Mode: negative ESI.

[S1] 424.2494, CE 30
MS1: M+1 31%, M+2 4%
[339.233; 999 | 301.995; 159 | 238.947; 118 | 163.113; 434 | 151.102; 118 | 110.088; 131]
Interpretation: Ion formula probably C26H34NO4-. Elutes at 876 s.
Fragment ions: m/z 163.113 C11H15O- | m/z 339.233 C23H31O2-

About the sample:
Instrument: Thermo Scientific Q Exactive Plus
Accession: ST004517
